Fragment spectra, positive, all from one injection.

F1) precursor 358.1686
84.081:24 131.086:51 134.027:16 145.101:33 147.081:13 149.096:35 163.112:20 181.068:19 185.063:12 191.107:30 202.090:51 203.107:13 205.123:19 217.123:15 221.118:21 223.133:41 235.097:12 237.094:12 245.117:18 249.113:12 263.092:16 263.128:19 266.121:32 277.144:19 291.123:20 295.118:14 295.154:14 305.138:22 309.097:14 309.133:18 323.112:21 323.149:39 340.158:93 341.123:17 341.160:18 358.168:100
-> Mass differences fit H2O to 340.158. Formula candidates: C17H28NO5S+, score 0.88. If C17H28NO5S+: main product ions: 340.158 C17H26NO4S+, 295.154 C16H23O5+, 277.144 C16H21O4+, 266.121 C14H20NO2S+, 263.128 C15H19O4+, 249.113 C14H17O4+, 245.117 C15H17O3+, 237.094 C13H17O2S+, 235.097 C13H15O4+, 223.133 C13H19O3+, 221.118 C13H17O3+, 217.123 C14H17O2+, 205.123 C13H17O2+, 203.107 C13H15O2+, 202.090 C9H16NO2S+, 191.107 C12H15O2+, 185.063 C9H13O2S+, 181.068 C10H13OS+, 163.112 C11H15O+, 149.096 C10H13O+, 147.081 C10H11O+, 145.101 C11H13+, 134.027 C4H8NO2S+, 131.086 C10H11+, 84.081 C5H10N+. Eluted at 343 s.

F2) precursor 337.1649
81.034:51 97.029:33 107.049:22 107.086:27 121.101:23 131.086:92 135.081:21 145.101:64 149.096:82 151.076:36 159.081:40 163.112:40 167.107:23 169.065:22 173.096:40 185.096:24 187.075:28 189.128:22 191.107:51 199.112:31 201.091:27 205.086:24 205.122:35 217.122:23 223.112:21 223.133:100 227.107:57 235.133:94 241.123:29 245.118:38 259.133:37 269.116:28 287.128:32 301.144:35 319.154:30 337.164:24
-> Best ion formula, uncertain: C18H25O6+. Confidence 0.90. Eluted at 439 s.
Fragment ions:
  m/z 81.034 C5H5O+
  m/z 97.029 C5H5O2+
  m/z 107.049 C7H7O+
  m/z 107.086 C8H11+
  m/z 121.101 C9H13+
  m/z 131.086 C10H11+
  m/z 135.081 C9H11O+
  m/z 145.101 C11H13+ (C7H12O6 lost)
  m/z 149.096 C10H13O+ (C8H12O5 lost)
  m/z 151.076 C9H11O2+ (C9H14O4 lost)
  m/z 159.081 C11H11O+ (C7H14O5 lost)
  m/z 163.112 C11H15O+ (C7H10O5 lost)
  m/z 167.107 C10H15O2+ (C8H10O4 lost)
  m/z 169.065 C12H9O+ (C6H16O5 lost)
  m/z 173.096 C12H13O+ (C6H12O5 lost)
  m/z 185.096 C13H13O+ (C5H12O5 lost)
  m/z 187.075 C12H11O2+ (C6H14O4 lost)
  m/z 189.128 C13H17O+ (C5H8O5 lost)
  m/z 191.107 C12H15O2+ (C6H10O4 lost)
  m/z 199.112 C14H15O+ (C4H10O5 lost)
  m/z 201.091 C13H13O2+ (C5H12O4 lost)
  m/z 205.086 C12H13O3+ (C6H12O3 lost)
  m/z 205.122 C13H17O2+ (C5H8O4 lost)
  m/z 217.122 C14H17O2+ (C4H8O4 lost)
  m/z 223.112 C16H15O+ (C2H10O5 lost)
  m/z 223.133 C13H19O3+ (C5H6O3 lost)
  m/z 227.107 C15H15O2+ (C3H10O4 lost)
  m/z 235.133 C14H19O3+ (C4H6O3 lost)
  m/z 241.123 C16H17O2+ (C2H8O4 lost)
  m/z 245.118 C15H17O3+ (C3H8O3 lost)
  m/z 259.133 C16H19O3+ (C2H6O3 lost)
  m/z 287.128 C17H19O4+ (CH6O2 lost)
  m/z 301.144 C18H21O4+ (2 H2O lost)
  m/z 319.154 C18H23O5+ (H2O lost)
  m/z 337.164 C18H25O6+ precursor

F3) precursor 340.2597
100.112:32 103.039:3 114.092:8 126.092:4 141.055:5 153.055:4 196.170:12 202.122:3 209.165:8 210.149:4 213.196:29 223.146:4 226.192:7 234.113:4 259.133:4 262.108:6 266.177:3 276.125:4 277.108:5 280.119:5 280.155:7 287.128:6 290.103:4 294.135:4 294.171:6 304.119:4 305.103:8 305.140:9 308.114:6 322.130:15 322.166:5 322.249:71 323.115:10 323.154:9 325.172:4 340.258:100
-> Best ion formula, uncertain: C18H34N3O3+. The call may need more than this one scan. Confidence 0.73. Eluted at 233 s.
Fragment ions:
  m/z 100.112 C6H14N+
  m/z 103.039 C4H7O3+
  m/z 114.092 C6H12NO+
  m/z 126.092 C7H12NO+
  m/z 141.055 C7H9O3+ (C11H25N3 lost)
  m/z 153.055 C8H9O3+ (C10H25N3 lost)
  m/z 196.170 C12H22NO+ (C6H12N2O2 lost)
  m/z 209.165 C12H21N2O+ (C6H13NO2 lost)
  m/z 210.149 C12H20NO2+ (C6H14N2O lost)
  m/z 213.196 C12H25N2O+ (C6H9NO2 lost)
  m/z 226.192 C12H24N3O+ (C6H10O2 lost)
  m/z 322.249 C18H32N3O2+ (H2O lost)
  m/z 340.258 C18H34N3O3+ precursor
Chance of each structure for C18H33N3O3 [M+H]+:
  O=C1CCCCCNC(=O)CCCCCNC(=O)CCCCCN1 38%
  something else 62%

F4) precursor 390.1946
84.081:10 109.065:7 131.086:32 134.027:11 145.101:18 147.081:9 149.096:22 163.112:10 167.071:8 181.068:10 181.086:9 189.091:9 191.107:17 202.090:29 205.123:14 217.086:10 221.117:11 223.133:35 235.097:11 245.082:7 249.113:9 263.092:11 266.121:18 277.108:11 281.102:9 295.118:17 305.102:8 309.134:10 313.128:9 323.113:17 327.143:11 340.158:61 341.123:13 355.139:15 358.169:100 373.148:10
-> Mass differences fit CH4O to 358.169. Small ions: 167.071 C9H11O3+, 163.112 C11H15O+, 149.096 C10H13O+, 145.101 C11H13+, 131.086 C10H11+, 109.065 C7H9O+, 84.081 C5H10N+. Formula candidates: C18H32NO6S+, score 0.21. Eluted at 344 s.

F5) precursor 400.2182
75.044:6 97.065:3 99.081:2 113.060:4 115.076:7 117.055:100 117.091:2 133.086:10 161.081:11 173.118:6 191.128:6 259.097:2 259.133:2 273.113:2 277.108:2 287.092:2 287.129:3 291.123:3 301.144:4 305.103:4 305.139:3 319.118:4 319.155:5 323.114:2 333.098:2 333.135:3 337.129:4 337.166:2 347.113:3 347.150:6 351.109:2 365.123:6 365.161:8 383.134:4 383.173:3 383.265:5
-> Tentatively COC(=O)COCCOCCOCCOCCOCCOCC(=O)OC or a related isomer (C16H30O10, [M+NH4]+). Class: Carboxylic acids and derivatives. Confidence 0.51. Eluted at 297 s.
Fragment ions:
  m/z 75.044 C3H7O2+
  m/z 113.060 C6H9O2+
  m/z 115.076 C6H11O2+
  m/z 117.055 C5H9O3+
  m/z 133.086 C6H13O3+
  m/z 161.081 C7H13O4+
  m/z 173.118 C9H17O3+
  m/z 191.128 C9H19O4+
Chance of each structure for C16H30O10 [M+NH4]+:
  COC(=O)COCCOCCOCCOCCOCCOCC(=O)OC 7%
  O=C(O)CCOCCOCCOCCOCCOCCOCCC(=O)O 7%
  something else 86%

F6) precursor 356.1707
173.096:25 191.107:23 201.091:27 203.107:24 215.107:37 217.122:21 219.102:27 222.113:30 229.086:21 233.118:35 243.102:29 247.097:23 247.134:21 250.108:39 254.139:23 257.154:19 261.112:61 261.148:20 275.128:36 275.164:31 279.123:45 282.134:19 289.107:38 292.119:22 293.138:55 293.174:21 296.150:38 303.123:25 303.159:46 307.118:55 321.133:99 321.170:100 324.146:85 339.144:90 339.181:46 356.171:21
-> Composition C17H26NO7+; not identified further. Confidence 1.00. Eluted at 369 s.
Fragment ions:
  m/z 173.096 C12H13O+ (C5H13NO6 lost)
  m/z 191.107 C12H15O2+ (C5H11NO5 lost)
  m/z 203.107 C13H15O2+ (C4H11NO5 lost)
  m/z 215.107 C14H15O2+ (C3H11NO5 lost)
  m/z 217.122 C14H17O2+ (C3H9NO5 lost)
  m/z 219.102 C13H15O3+ (C4H11NO4 lost)
  m/z 222.113 C12H16NO3+ (C5H10O4 lost)
  m/z 229.086 C14H13O3+ (C3H13NO4 lost)
  m/z 233.118 C14H17O3+ (C3H9NO4 lost)
  m/z 243.102 C15H15O3+ (C2H11NO4 lost)
  m/z 247.097 C14H15O4+ (C3H11NO3 lost)
  m/z 247.134 C15H19O3+ (C2H7NO4 lost)
  m/z 250.108 C13H16NO4+ (C4H10O3 lost)
  m/z 254.139 C13H20NO4+ (C4H6O3 lost)
  m/z 261.112 C15H17O4+ (C2H9NO3 lost)
  m/z 261.148 C16H21O3+ (CH5NO4 lost)
  m/z 275.128 C16H19O4+ (CH7NO3 lost)
  m/z 279.123 C15H19O5+ (C2H7NO2 lost)
  m/z 282.134 C14H20NO5+ (C3H6O2 lost)
  m/z 289.107 C16H17O5+ (CH9NO2 lost)
  m/z 292.119 C15H18NO5+ (C2H8O2 lost)
  m/z 293.138 C16H21O5+ (CH5NO2 lost)
  m/z 296.150 C15H22NO5+ (C2H4O2 lost)
  m/z 303.123 C17H19O5+ (2 H2O + NH3 lost)
  m/z 307.118 C16H19O6+ (CH7NO lost)
  m/z 321.133 C17H21O6+ (H2O + NH3 lost)
  m/z 324.146 C16H22NO6+ (CH4O lost)
  m/z 339.144 C17H23O7+ (NH3 lost)
  m/z 356.171 C17H26NO7+ precursor

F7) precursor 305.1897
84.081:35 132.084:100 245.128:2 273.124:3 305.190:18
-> Small ions: 84.081 C5H10N+. Possible markers: 84.081 (lysine or pipecolate immonium). Formula candidates: C14H29N2O3S+, score 0.41. Eluted at 286 s.

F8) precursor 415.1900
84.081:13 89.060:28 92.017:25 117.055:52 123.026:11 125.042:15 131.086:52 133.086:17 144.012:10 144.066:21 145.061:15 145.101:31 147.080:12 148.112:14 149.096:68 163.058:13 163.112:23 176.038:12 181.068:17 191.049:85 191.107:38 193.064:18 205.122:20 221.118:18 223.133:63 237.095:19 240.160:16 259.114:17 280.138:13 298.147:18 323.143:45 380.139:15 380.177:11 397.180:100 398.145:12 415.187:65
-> Mass differences fit H2O to 397.180. Formula candidates: C19H31N2O6S+, score 0.84. If right, neutral C19H30N2O6S, [M+H]+. If C19H31N2O6S+: fragment formulas: 397.180 C19H29N2O5S+, 323.143 C16H23N2O3S+, 298.147 C15H24NO3S+, 280.138 C15H22NO2S+, 240.160 C13H22NO3+, 237.095 C13H17O2S+, 223.133 C13H19O3+, 221.118 C13H17O3+, 205.122 C13H17O2+, 193.064 C6H13N2O3S+, 191.107 C12H15O2+, 181.068 C10H13OS+, 176.038 C6H10NO3S+, 163.112 C11H15O+, 163.058 C10H11S+, 149.096 C10H13O+, 148.112 C10H14N+, 147.080 C10H11O+, 145.101 C11H13+, 145.061 C5H9N2O3+, 144.066 C6H10NO3+, 144.012 C5H6NO2S+, 133.086 C6H13O3+, 131.086 C10H11+, 125.042 C7H9S+, 123.026 C7H7S+, 117.055 C5H9O3+, 92.017 C2H6NOS+, 89.060 C4H9O2+, 84.081 C5H10N+. Eluted at 331 s.

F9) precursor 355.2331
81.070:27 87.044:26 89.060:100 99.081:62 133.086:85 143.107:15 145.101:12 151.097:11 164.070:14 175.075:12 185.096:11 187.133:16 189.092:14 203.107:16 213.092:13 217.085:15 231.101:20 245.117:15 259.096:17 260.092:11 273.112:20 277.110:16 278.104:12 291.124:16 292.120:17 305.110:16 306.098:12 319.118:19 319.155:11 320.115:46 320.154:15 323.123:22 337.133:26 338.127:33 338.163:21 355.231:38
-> Likely formula C16H34O8 ([M+H]+, ion C16H35O8+). Confidence 0.90. Eluted at 261 s.
Fragment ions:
  m/z 81.070 C6H9+
  m/z 87.044 C4H7O2+
  m/z 89.060 C4H9O2+
  m/z 99.081 C6H11O+
  m/z 133.086 C6H13O3+
  m/z 143.107 C8H15O2+
  m/z 145.101 C11H13+
  m/z 151.097 C6H15O4+
  m/z 175.075 C11H11O2+ (C5H24O6 lost)
  m/z 185.096 C13H13O+ (C3H22O7 lost)
  m/z 187.133 C10H19O3+ (C6H16O5 lost)
  m/z 189.092 C12H13O2+ (C4H22O6 lost)
  m/z 355.231 C16H35O8+ precursor

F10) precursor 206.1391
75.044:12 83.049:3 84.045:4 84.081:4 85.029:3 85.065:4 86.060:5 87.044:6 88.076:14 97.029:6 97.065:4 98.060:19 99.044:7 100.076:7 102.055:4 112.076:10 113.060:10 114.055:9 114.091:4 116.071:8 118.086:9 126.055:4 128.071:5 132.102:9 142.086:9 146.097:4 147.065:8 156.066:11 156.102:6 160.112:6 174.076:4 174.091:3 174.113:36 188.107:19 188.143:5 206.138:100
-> Tentatively 4-(dimethylamino)-2-methoxy-6-methyloxane-3,5-diol, COC1OC(C)C(O)C(N(C)C)C1O or a related isomer (C9H19NO4, [M+H]+). Confidence 0.51. Eluted at 40 s.
Fragment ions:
  m/z 75.044 C3H7O2+ (C6H13NO2 lost)
  m/z 83.049 C5H7O+ (C4H13NO3 lost)
  m/z 84.045 C4H6NO+ (C5H14O3 lost)
  m/z 84.081 C5H10N+ (C4H10O4 lost)
  m/z 85.029 C4H5O2+ (C5H15NO2 lost)
  m/z 85.065 C5H9O+ (C4H11NO3 lost)
  m/z 86.060 C4H8NO+ (C5H12O3 lost)
  m/z 87.044 C4H7O2+ (C5H13NO2 lost)
  m/z 88.076 C4H10NO+ (C5H10O3 lost)
  m/z 97.029 C5H5O2+ (C4H15NO2 lost)
  m/z 97.065 C6H9O+ (C3H11NO3 lost)
  m/z 98.060 C5H8NO+ (C4H12O3 lost)
  m/z 99.044 C5H7O2+ (C4H13NO2 lost)
  m/z 100.076 C5H10NO+ (C4H10O3 lost)
  m/z 102.055 C4H8NO2+ (C5H12O2 lost)
  m/z 112.076 C6H10NO+ (C3H10O3 lost)
  m/z 113.060 C6H9O2+ (C3H11NO2 lost)
  m/z 114.091 C6H12NO+ (C3H8O3 lost)
  m/z 116.071 C5H10NO2+ (C4H10O2 lost)
  m/z 118.086 C5H12NO2+ (C4H8O2 lost)
  m/z 126.055 C6H8NO2+ (C3H12O2 lost)
  m/z 128.071 C6H10NO2+ (C3H10O2 lost)
  m/z 132.102 C6H14NO2+ (C3H6O2 lost)
  m/z 142.086 C7H12NO2+ (C2H8O2 lost)
  m/z 147.065 C6H11O4+ (C3H9N lost)
  m/z 156.102 C8H14NO2+ (CH6O2 lost)
  m/z 174.113 C8H16NO3+ (CH4O lost)
  m/z 206.138 C9H20NO4+ precursor
Chance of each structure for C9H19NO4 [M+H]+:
  4-(dimethylamino)-2-methoxy-6-methyloxane-3,5-diol, COC1OC(C)C(O)C(N(C)C)C1O 27%
  something else 73%

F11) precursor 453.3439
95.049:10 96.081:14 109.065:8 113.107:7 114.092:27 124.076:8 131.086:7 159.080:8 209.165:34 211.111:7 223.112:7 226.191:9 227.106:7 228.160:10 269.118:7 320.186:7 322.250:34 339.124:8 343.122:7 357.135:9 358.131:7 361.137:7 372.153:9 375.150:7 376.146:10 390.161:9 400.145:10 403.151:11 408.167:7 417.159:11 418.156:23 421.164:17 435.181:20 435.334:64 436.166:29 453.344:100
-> Composition C24H45N4O4+; not identified further. Class: Lactams. This scan alone may not settle the call. Confidence 0.98. Eluted at 257 s.
Fragment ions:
  m/z 95.049 C6H7O+
  m/z 96.081 C6H10N+
  m/z 109.065 C7H9O+
  m/z 113.107 C6H13N2+
  m/z 114.092 C6H12NO+
  m/z 124.076 C7H10NO+
  m/z 131.086 C10H11+
  m/z 159.080 C11H11O+
  m/z 209.165 C12H21N2O+
  m/z 211.111 C15H15O+
  m/z 223.112 C16H15O+
  m/z 226.191 C12H24N3O+
  m/z 227.106 C15H15O2+
  m/z 228.160 C12H22NO3+
  m/z 322.250 C18H32N3O2+ (C6H13NO2 lost)
  m/z 435.334 C24H43N4O3+ (H2O lost)
  m/z 453.344 C24H45N4O4+ precursor

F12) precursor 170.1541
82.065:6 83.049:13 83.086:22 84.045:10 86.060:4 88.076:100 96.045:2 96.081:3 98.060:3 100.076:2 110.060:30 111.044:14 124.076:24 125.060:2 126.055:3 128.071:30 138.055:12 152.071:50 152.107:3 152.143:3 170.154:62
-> Composition C10H20NO+; not identified further. May be an in-source fragment. Eluted at 142 s.

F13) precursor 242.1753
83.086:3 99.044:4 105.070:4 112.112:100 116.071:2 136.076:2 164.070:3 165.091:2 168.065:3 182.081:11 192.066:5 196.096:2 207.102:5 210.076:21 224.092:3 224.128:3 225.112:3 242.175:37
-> Likely formula C13H23NO3 ([M+H]+, ion C13H24NO3+). Class: Carboxylic acids and derivatives. Confidence 0.85. Eluted at 214 s.
Fragment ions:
  m/z 99.044 C5H7O2+ (C8H17NO lost)
  m/z 105.070 C8H9+ (C5H15NO3 lost)
  m/z 112.112 C7H14N+ (C6H10O3 lost)
  m/z 242.175 C13H24NO3+ precursor

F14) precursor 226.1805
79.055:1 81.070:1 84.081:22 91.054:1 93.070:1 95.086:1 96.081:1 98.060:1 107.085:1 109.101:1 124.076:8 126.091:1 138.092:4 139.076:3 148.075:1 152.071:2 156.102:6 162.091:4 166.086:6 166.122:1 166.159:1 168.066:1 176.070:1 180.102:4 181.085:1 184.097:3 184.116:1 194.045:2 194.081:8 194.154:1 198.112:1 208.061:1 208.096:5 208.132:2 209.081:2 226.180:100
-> Composition C13H24NO2+; not identified further. This scan alone may not settle the call. Confidence 0.91. Eluted at 209 s.
Fragment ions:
  m/z 81.070 C6H9+ (C7H15NO2 lost)
  m/z 84.081 C5H10N+ (C8H14O2 lost)
  m/z 93.070 C7H9+ (C6H15NO2 lost)
  m/z 96.081 C6H10N+ (C7H14O2 lost)
  m/z 98.060 C5H8NO+ (C8H16O lost)
  m/z 109.101 C8H13+ (C5H11NO2 lost)
  m/z 124.076 C7H10NO+ (C6H14O lost)
  m/z 138.092 C8H12NO+ (C5H12O lost)
  m/z 139.076 C8H11O2+ (C5H13N lost)
  m/z 156.102 C8H14NO2+ (C5H10 lost)
  m/z 166.159 C11H20N+ (C2H4O2 lost)
  m/z 194.154 C12H20NO+ (CH4O lost)
  m/z 226.180 C13H24NO2+ precursor
Chance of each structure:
  C=CCCCCCCCC(=O)N(C)C(C)=O as [M+H]+ (in silico) 7%
  (6,6-dimethyl-2-bicyclo[3.1.1]hept-2-enyl)methyl propanoate, CCC(=O)OCC1=CCC2CC1C2(C)C as [M+NH4]+ 6%
  something else 87%

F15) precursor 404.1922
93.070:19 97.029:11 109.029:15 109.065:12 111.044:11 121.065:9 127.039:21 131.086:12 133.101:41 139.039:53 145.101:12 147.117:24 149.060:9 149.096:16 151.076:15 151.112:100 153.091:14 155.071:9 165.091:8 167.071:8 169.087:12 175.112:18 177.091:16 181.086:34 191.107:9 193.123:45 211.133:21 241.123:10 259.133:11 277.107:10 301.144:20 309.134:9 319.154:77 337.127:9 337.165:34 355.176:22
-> Likely formula C18H26O9 ([M+NH4]+, ion C18H30NO9+). Confidence 0.84. Eluted at 376 s.
Fragment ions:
  m/z 93.070 C7H9+
  m/z 97.029 C5H5O2+
  m/z 109.029 C6H5O2+
  m/z 109.065 C7H9O+
  m/z 111.044 C6H7O2+
  m/z 121.065 C8H9O+
  m/z 127.039 C6H7O3+
  m/z 131.086 C10H11+
  m/z 133.101 C10H13+
  m/z 139.039 C7H7O3+
  m/z 145.101 C11H13+
  m/z 147.117 C11H15+
  m/z 149.060 C9H9O2+
  m/z 149.096 C10H13O+
  m/z 151.076 C9H11O2+
  m/z 151.112 C10H15O+
  m/z 153.091 C9H13O2+
  m/z 155.071 C8H11O3+
  m/z 165.091 C10H13O2+
  m/z 167.071 C9H11O3+
  m/z 169.087 C9H13O3+
  m/z 175.112 C12H15O+
  m/z 177.091 C11H13O2+
  m/z 181.086 C10H13O3+
  m/z 191.107 C12H15O2+
  m/z 193.123 C12H17O2+
  m/z 211.133 C12H19O3+ (C6H11NO6 lost)
  m/z 241.123 C16H17O2+ (C2H13NO7 lost)
  m/z 259.133 C16H19O3+ (C2H11NO6 lost)
  m/z 277.107 C15H17O5+ (C3H13NO4 lost)
  m/z 309.134 C16H21O6+ (C2H9NO3 lost)

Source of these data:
Source given for the study: Ocean Environmental Samples
Instrument: Q Exactive
Study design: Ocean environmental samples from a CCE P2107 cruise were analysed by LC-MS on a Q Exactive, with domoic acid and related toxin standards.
Setting: ocean, CCE P2107 cruise
Method: Q Exactive
Data set: 220420 CCEP2107JA EnvMetabOrbi
Repository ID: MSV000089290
